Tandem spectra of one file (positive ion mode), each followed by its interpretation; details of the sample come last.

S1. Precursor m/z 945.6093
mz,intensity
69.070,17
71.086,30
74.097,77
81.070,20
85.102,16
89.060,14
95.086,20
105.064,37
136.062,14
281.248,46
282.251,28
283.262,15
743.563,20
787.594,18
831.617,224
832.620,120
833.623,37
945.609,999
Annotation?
By mass alone: 95.086 C7H11+, 85.102 C6H13+, 81.070 C6H9+, 74.097 C4H12N+, 69.070 C5H9+. Formula: undetermined. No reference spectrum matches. tR 705 s.

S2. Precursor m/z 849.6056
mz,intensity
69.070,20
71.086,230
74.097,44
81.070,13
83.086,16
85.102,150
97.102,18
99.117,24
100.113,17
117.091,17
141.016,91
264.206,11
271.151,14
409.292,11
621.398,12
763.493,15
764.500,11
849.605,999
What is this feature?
By mass alone: 117.091 C6H13O2+, 100.113 C6H14N+, 99.117 C7H15+, 97.102 C7H13+, 85.102 C6H13+, 83.086 C6H11+, 81.070 C6H9+, 74.097 C4H12N+, 71.086 C5H11+, 69.070 C5H9+. Formula: undetermined. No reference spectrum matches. tR 708 s.

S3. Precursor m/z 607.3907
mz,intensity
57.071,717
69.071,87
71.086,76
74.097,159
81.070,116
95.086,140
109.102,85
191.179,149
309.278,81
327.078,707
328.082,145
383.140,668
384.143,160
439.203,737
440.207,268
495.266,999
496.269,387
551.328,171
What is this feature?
Ion C38H56O4P+, likely [M+H]+ of C38H55O4P; structure open. tR 708 s.
Peak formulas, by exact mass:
  551.328 = C34H48O4P+ (loss of C4H8)
  495.266 = C30H40O4P+
  439.203 = C26H32O4P+
  383.140 = C22H24O4P+
  327.078 = C18H16O4P+
  191.179 = C14H23+
  109.102 = C8H13+
  95.086 = C7H11+
  81.070 = C6H9+
  71.086 = C5H11+
  69.071 = C5H9+
  57.071 = C4H9+
Candidates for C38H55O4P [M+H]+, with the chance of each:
  CC(C)(C)c1ccc(OP(=O)(Oc2ccc(C(C)(C)C)cc2C(C)(C)C)Oc2ccc(C(C)(C)C)cc2C(C)(C)C)cc1 (in silico) (20%)
  none of these (80%)

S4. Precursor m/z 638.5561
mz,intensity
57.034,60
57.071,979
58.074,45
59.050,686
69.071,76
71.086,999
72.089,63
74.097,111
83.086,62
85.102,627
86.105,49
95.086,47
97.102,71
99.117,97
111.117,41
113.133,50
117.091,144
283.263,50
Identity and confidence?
Ion C35H76NO8+, likely [M+NH4]+ of C35H72O8; structure open. tR 706 s.
Peak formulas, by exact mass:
  283.263 = C18H35O2+
  117.091 = C6H13O2+
  113.133 = C8H17+
  111.117 = C8H15+
  99.117 = C7H15+
  97.102 = C7H13+
  95.086 = C7H11+
  85.102 = C6H13+
  83.086 = C6H11+
  71.086 = C5H11+
  69.071 = C5H9+
  59.050 = C3H7O+
  57.071 = C4H9+
  57.034 = C3H5O+
Candidates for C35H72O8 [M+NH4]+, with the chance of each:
  CCCCCCCCCCCCCCOCC(C)OCC(C)OCC(C)OCC(C)OCC(C)OCC(C)OCC(C)O (in silico) (16%)
  none of these (84%)

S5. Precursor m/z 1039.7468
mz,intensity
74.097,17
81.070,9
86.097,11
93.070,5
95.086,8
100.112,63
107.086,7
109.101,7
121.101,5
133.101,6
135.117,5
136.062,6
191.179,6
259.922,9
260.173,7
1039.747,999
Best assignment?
By mass alone: 109.101 C8H13+, 107.086 C8H11+, 100.112 C6H14N+, 95.086 C7H11+, 93.070 C7H9+, 74.097 C4H12N+. Formula: undetermined. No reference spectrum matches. tR 697 s.

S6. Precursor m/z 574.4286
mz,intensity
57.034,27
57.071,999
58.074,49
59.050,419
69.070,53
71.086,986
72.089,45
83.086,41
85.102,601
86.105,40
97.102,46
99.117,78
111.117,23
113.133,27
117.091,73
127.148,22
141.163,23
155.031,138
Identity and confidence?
By mass alone: 117.091 C6H13O2+, 99.117 C7H15+, 85.102 C6H13+. Formula: undetermined. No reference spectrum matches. tR 708 s.

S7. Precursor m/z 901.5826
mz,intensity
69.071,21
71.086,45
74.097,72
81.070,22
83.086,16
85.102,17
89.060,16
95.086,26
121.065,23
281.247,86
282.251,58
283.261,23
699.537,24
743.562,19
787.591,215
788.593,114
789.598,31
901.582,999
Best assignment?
By mass alone: 121.065 C8H9O+, 95.086 C7H11+, 89.060 C4H9O2+, 85.102 C6H13+, 83.086 C6H11+, 81.070 C6H9+. Formula: undetermined. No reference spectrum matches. tR 706 s.

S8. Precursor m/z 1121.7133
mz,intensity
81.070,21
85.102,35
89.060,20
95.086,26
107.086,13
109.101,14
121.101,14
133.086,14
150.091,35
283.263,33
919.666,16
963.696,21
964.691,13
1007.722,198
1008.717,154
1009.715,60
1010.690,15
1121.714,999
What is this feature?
By mass alone: 109.101 C8H13+, 107.086 C8H11+, 95.086 C7H11+, 89.060 C4H9O2+, 85.102 C6H13+, 81.070 C6H9+. Formula: undetermined. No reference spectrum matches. tR 700 s.

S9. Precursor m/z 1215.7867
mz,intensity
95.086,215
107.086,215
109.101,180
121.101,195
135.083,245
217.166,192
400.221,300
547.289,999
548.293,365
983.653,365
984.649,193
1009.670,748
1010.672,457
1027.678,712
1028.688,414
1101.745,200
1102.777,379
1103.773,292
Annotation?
By mass alone: 109.101 C8H13+, 107.086 C8H11+, 95.086 C7H11+. Formula: undetermined. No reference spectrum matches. tR 709 s.

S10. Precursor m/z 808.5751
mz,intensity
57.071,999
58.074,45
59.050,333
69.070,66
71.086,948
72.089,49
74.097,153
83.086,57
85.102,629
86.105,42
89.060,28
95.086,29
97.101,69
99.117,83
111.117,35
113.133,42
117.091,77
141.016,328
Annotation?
By mass alone: 117.091 C6H13O2+, 99.117 C7H15+, 97.101 C7H13+, 85.102 C6H13+, 83.086 C6H11+, 74.097 C4H12N+, 71.086 C5H11+. Formula: undetermined. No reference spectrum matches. tR 709 s.

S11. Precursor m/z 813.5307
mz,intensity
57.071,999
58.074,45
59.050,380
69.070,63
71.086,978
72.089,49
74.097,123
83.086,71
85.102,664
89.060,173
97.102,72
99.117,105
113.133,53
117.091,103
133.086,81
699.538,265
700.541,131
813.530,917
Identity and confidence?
By mass alone: 117.091 C6H13O2+, 113.133 C8H17+, 99.117 C7H15+, 97.102 C7H13+, 89.060 C4H9O2+, 85.102 C6H13+, 83.086 C6H11+, 74.097 C4H12N+, 71.086 C5H11+. Often a marker: 89.060 (polyethylene glycol unit); isomers are possible. Formula: undetermined. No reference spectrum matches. tR 702 s.

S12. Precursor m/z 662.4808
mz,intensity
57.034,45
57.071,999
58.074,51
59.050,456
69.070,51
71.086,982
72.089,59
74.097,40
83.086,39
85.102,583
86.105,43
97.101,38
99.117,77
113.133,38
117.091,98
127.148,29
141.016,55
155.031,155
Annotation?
By mass alone: 117.091 C6H13O2+, 99.117 C7H15+, 85.102 C6H13+. Formula: undetermined. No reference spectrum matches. tR 697 s.

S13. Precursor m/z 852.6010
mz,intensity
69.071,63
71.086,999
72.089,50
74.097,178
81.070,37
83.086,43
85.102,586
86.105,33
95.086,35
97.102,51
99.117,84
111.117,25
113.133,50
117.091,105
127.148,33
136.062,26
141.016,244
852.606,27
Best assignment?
By mass alone: 117.091 C6H13O2+, 113.133 C8H17+, 99.117 C7H15+, 97.102 C7H13+, 85.102 C6H13+. Formula: undetermined. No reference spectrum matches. tR 698 s.

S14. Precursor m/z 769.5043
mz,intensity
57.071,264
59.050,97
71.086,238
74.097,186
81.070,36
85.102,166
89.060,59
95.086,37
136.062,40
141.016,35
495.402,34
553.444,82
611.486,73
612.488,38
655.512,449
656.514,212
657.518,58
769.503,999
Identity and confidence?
By mass alone: 95.086 C7H11+, 89.060 C4H9O2+, 85.102 C6H13+, 81.070 C6H9+. Formula: undetermined. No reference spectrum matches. tR 707 s.

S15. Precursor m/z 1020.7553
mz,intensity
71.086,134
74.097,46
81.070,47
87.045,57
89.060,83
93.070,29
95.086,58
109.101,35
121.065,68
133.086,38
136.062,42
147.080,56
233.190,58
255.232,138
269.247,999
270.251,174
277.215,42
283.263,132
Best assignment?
By mass alone: 147.080 C10H11O+, 121.065 C8H9O+, 95.086 C7H11+, 89.060 C4H9O2+, 87.045 C4H7O2+. Formula: undetermined. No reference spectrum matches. tR 705 s.

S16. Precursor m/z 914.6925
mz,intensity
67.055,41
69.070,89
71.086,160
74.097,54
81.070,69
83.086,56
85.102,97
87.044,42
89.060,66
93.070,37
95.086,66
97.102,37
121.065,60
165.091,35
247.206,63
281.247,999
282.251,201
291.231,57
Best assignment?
By mass alone: 121.065 C8H9O+, 95.086 C7H11+, 89.060 C4H9O2+, 85.102 C6H13+, 83.086 C6H11+, 81.070 C6H9+, 74.097 C4H12N+. Formula: undetermined. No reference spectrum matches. tR 707 s.

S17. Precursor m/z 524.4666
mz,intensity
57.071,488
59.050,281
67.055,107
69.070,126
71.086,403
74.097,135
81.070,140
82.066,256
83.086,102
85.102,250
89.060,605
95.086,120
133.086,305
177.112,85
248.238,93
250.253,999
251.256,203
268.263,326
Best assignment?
Likely the lipid Cer 32:2;O3 (C32H61NO4, [M+H]+). tR 696 s.
Peak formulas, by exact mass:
  268.263 = C17H34NO+
  250.253 = C17H32N+
  248.238 = C17H30N+
  95.086 = C7H11+
  85.102 = C6H13+
  83.086 = C6H11+
  82.066 = C5H8N+
  81.070 = C6H9+
  74.097 = C4H12N+
  71.086 = C5H11+
  69.070 = C5H9+
  67.055 = C5H7+
  59.050 = C3H7O+
  57.071 = C4H9+

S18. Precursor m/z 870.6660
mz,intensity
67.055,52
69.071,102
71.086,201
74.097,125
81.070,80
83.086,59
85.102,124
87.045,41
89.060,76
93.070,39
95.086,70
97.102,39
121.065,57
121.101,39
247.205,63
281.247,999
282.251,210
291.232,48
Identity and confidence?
By mass alone: 121.065 C8H9O+, 95.086 C7H11+, 89.060 C4H9O2+, 85.102 C6H13+, 83.086 C6H11+, 81.070 C6H9+. Formula: undetermined. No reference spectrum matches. tR 710 s.

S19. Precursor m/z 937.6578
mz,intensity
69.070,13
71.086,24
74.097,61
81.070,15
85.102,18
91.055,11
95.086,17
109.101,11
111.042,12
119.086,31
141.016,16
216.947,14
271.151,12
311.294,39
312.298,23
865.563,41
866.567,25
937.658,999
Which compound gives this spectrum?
By mass alone: 119.086 C9H11+, 109.101 C8H13+, 95.086 C7H11+, 91.055 C7H7+, 85.102 C6H13+, 81.070 C6H9+, 74.097 C4H12N+. Often a marker: 91.055 (benzyl or tropylium); isomers are possible. Formula: undetermined. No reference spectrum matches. tR 708 s.

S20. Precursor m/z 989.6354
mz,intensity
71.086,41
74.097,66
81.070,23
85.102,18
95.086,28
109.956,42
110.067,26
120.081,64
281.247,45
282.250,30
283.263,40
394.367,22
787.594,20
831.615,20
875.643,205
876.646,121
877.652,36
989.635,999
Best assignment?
By mass alone: 120.081 C8H10N+, 95.086 C7H11+, 81.070 C6H9+, 74.097 C4H12N+. Often a marker: 120.081 (phenylalanine immonium); isomers are possible. Formula: undetermined. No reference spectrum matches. tR 704 s.

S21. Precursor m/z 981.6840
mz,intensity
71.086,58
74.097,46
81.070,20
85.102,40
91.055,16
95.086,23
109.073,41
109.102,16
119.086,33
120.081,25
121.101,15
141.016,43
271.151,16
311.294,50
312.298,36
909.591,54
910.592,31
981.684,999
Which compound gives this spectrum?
By mass alone: 120.081 C8H10N+, 119.086 C9H11+, 109.102 C8H13+, 95.086 C7H11+, 91.055 C7H7+, 85.102 C6H13+, 81.070 C6H9+. Often a marker: 120.081 (phenylalanine immonium), 91.055 (benzyl or tropylium); isomers are possible. Formula: undetermined. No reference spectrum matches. tR 706 s.

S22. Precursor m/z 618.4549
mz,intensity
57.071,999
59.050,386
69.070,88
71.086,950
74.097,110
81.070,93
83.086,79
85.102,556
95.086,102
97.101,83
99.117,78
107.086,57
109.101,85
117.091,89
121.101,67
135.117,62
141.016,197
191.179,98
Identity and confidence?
By mass alone: 117.091 C6H13O2+, 109.101 C8H13+, 107.086 C8H11+, 99.117 C7H15+, 97.101 C7H13+, 95.086 C7H11+, 85.102 C6H13+, 83.086 C6H11+, 81.070 C6H9+. Formula: undetermined. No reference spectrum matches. tR 705 s.

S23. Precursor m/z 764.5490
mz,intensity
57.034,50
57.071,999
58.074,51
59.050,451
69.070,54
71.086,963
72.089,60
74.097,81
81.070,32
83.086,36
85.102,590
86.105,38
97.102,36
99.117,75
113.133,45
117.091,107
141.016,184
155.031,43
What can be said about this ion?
By mass alone: 117.091 C6H13O2+, 99.117 C7H15+, 85.102 C6H13+. Formula: undetermined. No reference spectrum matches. tR 707 s.

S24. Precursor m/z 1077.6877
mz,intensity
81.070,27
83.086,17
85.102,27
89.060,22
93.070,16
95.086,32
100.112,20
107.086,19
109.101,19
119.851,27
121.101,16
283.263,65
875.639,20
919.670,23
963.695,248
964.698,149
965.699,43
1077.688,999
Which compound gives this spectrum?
By mass alone: 109.101 C8H13+, 107.086 C8H11+, 100.112 C6H14N+, 95.086 C7H11+, 93.070 C7H9+, 89.060 C4H9O2+, 85.102 C6H13+, 83.086 C6H11+, 81.070 C6H9+. Formula: undetermined. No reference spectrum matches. tR 701 s.

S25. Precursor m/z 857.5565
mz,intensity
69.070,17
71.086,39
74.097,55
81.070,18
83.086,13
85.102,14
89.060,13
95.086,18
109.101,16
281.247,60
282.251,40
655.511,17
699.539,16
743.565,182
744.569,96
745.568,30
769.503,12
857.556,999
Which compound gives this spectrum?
By mass alone: 109.101 C8H13+, 95.086 C7H11+, 89.060 C4H9O2+, 85.102 C6H13+, 81.070 C6H9+. Formula: undetermined. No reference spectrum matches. tR 708 s.

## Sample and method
Source given for the study: environmental samples
MS platform: Q Exactive HF
Preparation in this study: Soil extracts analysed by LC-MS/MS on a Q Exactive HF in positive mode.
Setting: forest
Method: positive mode LC-MS/MS, Q Exactive HF
Material: forest soil
Title: Tuebingen Forest Soil Meta-Metabolome
Accession: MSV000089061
